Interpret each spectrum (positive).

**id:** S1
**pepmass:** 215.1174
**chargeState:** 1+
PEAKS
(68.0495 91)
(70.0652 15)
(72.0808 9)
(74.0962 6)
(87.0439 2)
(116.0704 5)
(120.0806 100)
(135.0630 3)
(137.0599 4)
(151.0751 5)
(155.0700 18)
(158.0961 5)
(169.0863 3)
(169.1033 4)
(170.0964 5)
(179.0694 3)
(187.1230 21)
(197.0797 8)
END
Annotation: Losses from the precursor: CO to 187.1230. Best ion formula, uncertain: C13H15N2O+. (p = 0.86). RT 9.1 min.

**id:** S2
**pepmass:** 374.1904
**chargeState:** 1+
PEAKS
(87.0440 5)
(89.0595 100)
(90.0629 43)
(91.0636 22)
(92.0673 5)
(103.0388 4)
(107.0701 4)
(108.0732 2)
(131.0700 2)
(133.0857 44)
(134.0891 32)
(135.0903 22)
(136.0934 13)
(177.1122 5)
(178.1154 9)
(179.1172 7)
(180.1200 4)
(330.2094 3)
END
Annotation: Low-mass fragments fit 133.0857 C6H13O3+, 89.0595 C4H9O2+. No confident formula. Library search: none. RT 9.0 min.

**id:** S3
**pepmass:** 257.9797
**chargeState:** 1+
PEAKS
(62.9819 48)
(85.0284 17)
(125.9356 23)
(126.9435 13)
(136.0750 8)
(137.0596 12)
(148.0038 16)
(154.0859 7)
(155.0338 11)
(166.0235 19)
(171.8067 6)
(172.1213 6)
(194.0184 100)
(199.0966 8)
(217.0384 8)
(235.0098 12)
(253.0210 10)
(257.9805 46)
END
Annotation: No confident formula. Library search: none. RT 9.1 min.

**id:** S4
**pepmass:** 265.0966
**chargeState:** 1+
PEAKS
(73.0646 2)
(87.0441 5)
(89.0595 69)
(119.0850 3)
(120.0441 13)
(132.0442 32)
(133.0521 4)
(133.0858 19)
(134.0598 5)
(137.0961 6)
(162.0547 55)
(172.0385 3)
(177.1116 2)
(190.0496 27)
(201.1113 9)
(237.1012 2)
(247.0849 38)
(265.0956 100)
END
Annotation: Best ion formula, uncertain: C16H13N2O2+. This ion alone may not settle the call. RT 9.0 min.

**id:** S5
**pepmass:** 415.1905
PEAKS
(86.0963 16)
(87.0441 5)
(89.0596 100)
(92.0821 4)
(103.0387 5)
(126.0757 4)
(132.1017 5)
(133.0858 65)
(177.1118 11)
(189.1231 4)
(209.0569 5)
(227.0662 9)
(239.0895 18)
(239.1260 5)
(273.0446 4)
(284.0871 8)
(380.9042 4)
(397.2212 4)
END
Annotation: Low-mass fragments fit 133.0858 C6H13O3+, 132.1017 C6H14NO2+, 103.0387 C4H7O3+, 89.0596 C4H9O2+, 86.0963 C5H12N+. No confident formula. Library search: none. RT 9.0 min.

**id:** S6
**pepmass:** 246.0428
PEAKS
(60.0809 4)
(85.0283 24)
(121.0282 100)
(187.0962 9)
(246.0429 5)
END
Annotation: Best ion formula, uncertain: C9H12NO5S+. (p = 0.74). RT 9.1 min.

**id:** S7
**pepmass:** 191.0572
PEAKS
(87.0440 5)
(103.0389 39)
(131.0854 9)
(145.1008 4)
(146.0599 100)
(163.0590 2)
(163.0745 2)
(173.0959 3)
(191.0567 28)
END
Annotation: No confident formula. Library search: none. RT 9.0 min.

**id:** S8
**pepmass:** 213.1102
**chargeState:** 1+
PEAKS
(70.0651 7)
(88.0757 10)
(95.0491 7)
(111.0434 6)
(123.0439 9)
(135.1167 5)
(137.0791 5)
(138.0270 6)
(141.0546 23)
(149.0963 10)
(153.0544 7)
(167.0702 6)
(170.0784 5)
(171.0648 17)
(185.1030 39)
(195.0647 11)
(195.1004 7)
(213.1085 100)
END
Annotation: Losses from the precursor: H2O to 195.1004. Low-mass fragments fit 153.0544 C8H9O3+, 141.0546 C7H9O3+, 123.0439 C7H7O2+, 88.0757 C4H10NO+, 70.0651 C4H8N+. No confident formula. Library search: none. RT 8.9 min.

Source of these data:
Organism or sample type: Homo sapiens
Sample: method: LC-MS/MS positive, data-dependent MS2 setting IE2; material: urine; treatment: nonsmokers
Title: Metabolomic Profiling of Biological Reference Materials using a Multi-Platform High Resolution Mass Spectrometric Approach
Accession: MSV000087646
